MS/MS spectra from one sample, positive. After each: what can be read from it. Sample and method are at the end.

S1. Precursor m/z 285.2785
285.2793 78 C18H37O2+ (precursor)
201.1853 4 C12H25O2+
149.1329 5 C11H17+
135.1171 7 C10H15+
123.1172 5 C9H15+
121.1012 6 C9H13+
117.0915 9 C6H13O2+
111.0809 5 C7H11O+
109.1020 11 C8H13+
107.0863 7 C8H11+
103.0760 27 C5H11O2+
101.0603 5 C5H9O2+
97.1019 14 C7H13+
97.0655 6 C6H9O+
95.0862 27 C7H11+
93.0707 8 C7H9+
89.0605 29
85.1020 24 C6H13+
85.0292 22
83.0862 19 C6H11+
83.0498 4 C5H7O+
81.0706 27 C6H9+
79.0550 6 C6H7+
71.0863 60 C5H11+
71.0499 5 C4H7O+
69.0707 37 C5H9+
67.0551 17 C5H7+
57.0708 100 C4H9+
55.0552 32 C4H7+
Result: Tentatively stearic acid, CCCCCCCCCCCCCCCCCC(=O)O or a related isomer (C18H36O2, [M+H]+). Class: Fatty Acyls. RT = 0.0 min.
Ranked candidates for C18H36O2 [M+H]+: stearic acid, CCCCCCCCCCCCCCCCCC(=O)O: 0.51 | ethyl hexadecanoate, CCCCCCCCCCCCCCCC(=O)OCC: 0.06 | other: 0.43

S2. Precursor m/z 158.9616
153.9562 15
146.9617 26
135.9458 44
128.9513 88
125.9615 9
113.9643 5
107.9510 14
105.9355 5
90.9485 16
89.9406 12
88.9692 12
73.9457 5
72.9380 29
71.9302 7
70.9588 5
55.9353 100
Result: Reads as inorganic or metal-containing ion. RT = 0.2 min

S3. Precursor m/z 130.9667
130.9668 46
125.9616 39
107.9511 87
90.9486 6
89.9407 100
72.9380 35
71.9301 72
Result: Reads as inorganic or metal-containing ion. RT = 0.2 min

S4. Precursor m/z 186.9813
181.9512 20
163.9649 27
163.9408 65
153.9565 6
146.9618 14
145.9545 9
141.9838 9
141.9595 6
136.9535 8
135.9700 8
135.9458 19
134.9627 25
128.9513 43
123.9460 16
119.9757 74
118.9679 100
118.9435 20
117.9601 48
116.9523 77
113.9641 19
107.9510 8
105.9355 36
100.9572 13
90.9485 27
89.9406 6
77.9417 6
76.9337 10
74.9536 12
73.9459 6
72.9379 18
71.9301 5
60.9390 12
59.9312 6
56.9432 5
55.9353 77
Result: Reads as inorganic or metal-containing ion. RT = 0.2 min

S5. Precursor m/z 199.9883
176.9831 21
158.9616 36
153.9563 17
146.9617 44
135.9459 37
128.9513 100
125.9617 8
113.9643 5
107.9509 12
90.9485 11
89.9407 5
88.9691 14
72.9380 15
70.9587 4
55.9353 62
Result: Reads as inorganic or metal-containing ion. RT = 0.2 min

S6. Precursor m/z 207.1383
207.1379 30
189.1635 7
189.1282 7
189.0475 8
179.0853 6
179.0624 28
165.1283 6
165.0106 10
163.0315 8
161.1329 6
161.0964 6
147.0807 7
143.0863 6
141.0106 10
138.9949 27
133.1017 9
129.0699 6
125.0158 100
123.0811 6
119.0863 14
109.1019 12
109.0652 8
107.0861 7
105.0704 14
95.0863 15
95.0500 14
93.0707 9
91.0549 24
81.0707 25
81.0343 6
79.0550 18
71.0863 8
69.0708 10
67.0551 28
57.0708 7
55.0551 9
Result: Composition C13H19O2+; not identified further. This scan alone may not settle the call. RT = 0.3 min

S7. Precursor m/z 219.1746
219.1755 76 C15H23O+ (precursor)
203.1438 11 C14H19O+
201.1649 28 C15H21+
195.9692 13
190.9635 22
175.1487 10 C13H19+
172.9539 100
163.1486 8 C12H19+
154.9423 43
149.1332 17 C11H17+
145.1016 15 C11H13+
141.0697 8
136.9317 15
135.1173 23 C10H15+
131.0860 19 C10H11+
123.1176 12 C9H15+
121.1017 32 C9H13+
119.0862 18 C9H11+
117.0707 23 C9H9+
113.0602 12
109.1020 11 C8H13+
107.0863 27 C8H11+
105.0706 19 C8H9+
95.0864 28 C7H11+
95.0500 11 C6H7O+
93.0705 45 C7H9+
91.0549 29 C7H7+
81.0705 35 C6H9+
79.0551 35 C6H7+
69.0708 13 C5H9+
67.0552 20 C5H7+
57.0708 11 C4H9+
56.9657 16
56.0503 10
55.9353 10
55.0552 15 C4H7+
Result: Composition C15H23O+; not identified further. RT = 0.3 min

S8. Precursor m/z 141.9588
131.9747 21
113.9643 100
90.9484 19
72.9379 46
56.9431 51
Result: Reads as inorganic or metal-containing ion. RT = 0.3 min

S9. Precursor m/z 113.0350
113.0351 100 C4H5N2O2+ (precursor)
99.0069 5
96.0450 3
96.0087 23 C4H2NO2+
95.0861 2
95.0498 4
95.0247 3 C4H3N2O+
90.0015 7
85.0656 2
71.9411 8
71.0500 7
70.0660 3
70.0296 35 C3H4NO+
69.0456 2 C3H5N2+
69.0343 6
68.0504 2
67.0551 8
57.0344 2 C3H5O+
Result: [M+H]+ of C4H4N2O2, probably Uracil, O=c1cc[nH]c(=O)[nH]1. This scan alone may not settle the call. RT = 0.4 min.
Ranked candidates for C4H4N2O2 [M+H]+: Uracil, O=c1cc[nH]c(=O)[nH]1: 0.78 | other: 0.22

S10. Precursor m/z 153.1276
153.1280 24 C10H17O+ (precursor)
135.1173 8 C10H15+
135.0810 7
129.9866 9
129.9793 11
111.9689 44
111.0810 5 C7H11O+
111.0448 6
110.0357 8
109.1017 9 C8H13+
109.0656 6 C7H9O+
107.0861 19 C8H11+
107.0498 8
97.0655 22 C6H9O+
97.0291 6
95.0862 6 C7H11+
95.0499 7 C6H7O+
93.0706 32 C7H9+
91.0550 7 C7H7+
88.9531 12
83.0499 100 C5H7O+
81.0706 11 C6H9+
81.0343 10 C5H5O+
79.0550 36 C6H7+
70.9426 30
69.0707 18 C5H9+
67.0551 22 C5H7+
57.0344 6 C3H5O+
55.0552 23 C4H7+
55.0188 6 C3H3O+
Result: Tentatively 2,4-Decadienal, CCCCCC=CC=CC=O or a related isomer (C10H16O, [M+H]+). RT = 0.4 min.
Ranked candidates for C10H16O [M+H]+: 2,4-Decadienal, CCCCCC=CC=CC=O: 0.54 | dec-1-en-4-yn-3-ol, C=CC(O)C#CCCCCC: 0.07 | other: 0.39

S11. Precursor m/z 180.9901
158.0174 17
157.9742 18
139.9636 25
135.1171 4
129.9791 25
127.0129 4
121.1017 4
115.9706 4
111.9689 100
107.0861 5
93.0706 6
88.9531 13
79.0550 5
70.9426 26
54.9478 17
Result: Reads as inorganic or metal-containing ion. RT = 0.4 min

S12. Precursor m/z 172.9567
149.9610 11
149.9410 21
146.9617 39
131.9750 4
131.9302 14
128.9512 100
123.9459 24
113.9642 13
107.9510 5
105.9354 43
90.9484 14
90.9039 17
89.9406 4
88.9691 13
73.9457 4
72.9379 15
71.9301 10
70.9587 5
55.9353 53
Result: Reads as inorganic or metal-containing ion. RT = 0.4 min

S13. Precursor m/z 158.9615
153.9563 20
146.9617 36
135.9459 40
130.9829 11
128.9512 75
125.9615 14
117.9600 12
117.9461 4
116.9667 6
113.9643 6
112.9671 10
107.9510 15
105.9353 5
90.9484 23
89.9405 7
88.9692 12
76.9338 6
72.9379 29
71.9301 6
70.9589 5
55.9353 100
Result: Reads as inorganic or metal-containing ion. RT = 0.4 min

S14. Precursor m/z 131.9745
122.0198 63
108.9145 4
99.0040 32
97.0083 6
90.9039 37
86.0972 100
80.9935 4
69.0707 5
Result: Formula: undetermined. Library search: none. RT = 0.4 min

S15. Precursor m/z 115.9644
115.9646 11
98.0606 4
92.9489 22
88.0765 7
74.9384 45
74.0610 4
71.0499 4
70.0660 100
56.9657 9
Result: Probably not a sample metabolite as such: nickel adduct ion, NiC2H4NO+. RT = 0.4 min

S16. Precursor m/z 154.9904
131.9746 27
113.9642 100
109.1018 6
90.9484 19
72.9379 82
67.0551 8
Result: Reads as inorganic or metal-containing ion. RT = 0.4 min

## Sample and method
Acquired on: Q Exactive Plus
Study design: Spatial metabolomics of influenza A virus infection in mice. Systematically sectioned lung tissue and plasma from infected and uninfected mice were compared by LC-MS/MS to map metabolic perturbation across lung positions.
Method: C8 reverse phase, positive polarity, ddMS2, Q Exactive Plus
Run type: blank
Project: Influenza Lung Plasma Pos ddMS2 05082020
